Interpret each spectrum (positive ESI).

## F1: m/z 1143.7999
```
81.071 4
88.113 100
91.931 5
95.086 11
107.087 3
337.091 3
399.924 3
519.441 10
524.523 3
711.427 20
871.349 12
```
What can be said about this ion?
Fragments with one fitting formula: 95.086 C7H11+, 88.113 C5H14N+. Eluted at 895 s.

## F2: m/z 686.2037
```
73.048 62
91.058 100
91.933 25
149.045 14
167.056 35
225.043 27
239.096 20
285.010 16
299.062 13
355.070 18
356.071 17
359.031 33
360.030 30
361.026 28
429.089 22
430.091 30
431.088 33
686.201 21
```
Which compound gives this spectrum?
Reads as siloxane background ion. Confidence 0.95. Eluted at 886 s.

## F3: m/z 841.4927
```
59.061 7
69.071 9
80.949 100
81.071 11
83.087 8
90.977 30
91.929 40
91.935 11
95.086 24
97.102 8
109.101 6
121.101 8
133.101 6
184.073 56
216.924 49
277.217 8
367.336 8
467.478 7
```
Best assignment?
Fragments with one fitting formula: 109.101 C8H13+, 97.102 C7H13+, 95.086 C7H11+, 83.087 C6H11+, 81.071 C6H9+, 69.071 C5H9+, 59.061 C2H7N2+. Eluted at 895 s.

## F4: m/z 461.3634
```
54.045 2
57.071 70 [C4H9+]
59.061 25
60.977 2
71.086 87 [C5H11+]
72.090 3
85.102 100 [C6H13+]
86.992 3
91.932 17
99.118 15 [C7H15+]
145.105 3
149.024 91 [C8H5O3+]
150.027 5
155.179 3
227.007 3
293.709 3
323.847 3
323.885 3
```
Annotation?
Tentatively CC(C)CCCCCCCCOC(=O)c1ccccc1C(=O)OCCCCCCCC(C)C or a related isomer (C29H48O4, [M+H]+). Confidence 0.51. Eluted at 895 s.
Possible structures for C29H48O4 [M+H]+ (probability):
- 11% CC(C)CCCCCCCCOC(=O)c1ccccc1C(=O)OCCCCCCCC(C)C
- 8% 1-O-decyl 2-O-undecyl benzene-1,2-dicarboxylate, CCCCCCCCCCCOC(=O)c1ccccc1C(=O)OCCCCCCCCCC
- 5% CC(C)CCCCCCCCCCOC(=O)c1ccccc1C(=O)OCCCCCC(C)C
- 4% 1-O-decyl 2-O-(9-methyldecyl) benzene-1,2-dicarboxylate, CCCCCCCCCCOC(=O)c1ccccc1C(=O)OCCCCCCCCC(C)C
- 3% 2-O-(8-methylnonyl) 1-O-undecyl benzene-1,2-dicarboxylate, CCCCCCCCCCCOC(=O)c1ccccc1C(=O)OCCCCCCCC(C)C
- 69% not listed

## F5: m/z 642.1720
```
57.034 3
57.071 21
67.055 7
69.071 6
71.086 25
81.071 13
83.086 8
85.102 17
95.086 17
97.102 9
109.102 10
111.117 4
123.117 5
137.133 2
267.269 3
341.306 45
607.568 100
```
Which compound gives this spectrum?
Fragments with one fitting formula: 109.102 C8H13+, 97.102 C7H13+, 95.086 C7H11+, 85.102 C6H13+, 83.086 C6H11+, 81.071 C6H9+, 71.086 C5H11+, 69.071 C5H9+, 67.055 C5H7+, 57.071 C4H9+. Eluted at 895 s.

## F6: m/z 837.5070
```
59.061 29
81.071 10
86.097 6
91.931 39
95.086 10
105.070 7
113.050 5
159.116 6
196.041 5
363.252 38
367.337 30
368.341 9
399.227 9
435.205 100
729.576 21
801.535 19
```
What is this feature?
Losses from the precursor: HCl to 801.535. Fragments with one fitting formula: 105.070 C8H9+, 95.086 C7H11+, 86.097 C5H12N+, 81.071 C6H9+, 59.061 C2H7N2+. Eluted at 905 s.

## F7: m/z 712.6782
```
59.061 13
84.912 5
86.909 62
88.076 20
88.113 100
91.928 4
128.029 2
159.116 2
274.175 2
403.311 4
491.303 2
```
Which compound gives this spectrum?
Ion formula probably C44H90NO5+. This scan alone may not settle the call. Confidence 0.52. Eluted at 893 s.

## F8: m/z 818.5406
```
81.071 14 [C6H9+]
86.097 18 [C5H12N+]
88.113 14 [C5H14N+]
91.929 21
91.935 7
93.071 6 [C7H9+]
95.086 18 [C7H11+]
107.086 7 [C8H11+]
109.102 7 [C8H13+]
125.000 16 [C2H6O4P+]
131.086 6 [C10H11+]
159.117 25 [C12H15+]
184.074 100 [C5H15NO4P+]
185.077 21
367.336 43 [C27H43+]
399.363 79 [C28H47O+]
400.366 16
403.312 25
```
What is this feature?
Tentatively the lipid PC 38:8;O (C46H76NO9P, [M+H]+). This scan alone may not settle the call. Confidence 0.68. Eluted at 896 s.

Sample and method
Organism or sample type: Homo sapiens
Instrument: Q-Exactive
Preparation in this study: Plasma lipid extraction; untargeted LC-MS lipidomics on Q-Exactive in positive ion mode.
Clinical group: early-stage lung cancer
Method: positive mode LC-MS, Q-Exactive
Material: plasma
Dataset: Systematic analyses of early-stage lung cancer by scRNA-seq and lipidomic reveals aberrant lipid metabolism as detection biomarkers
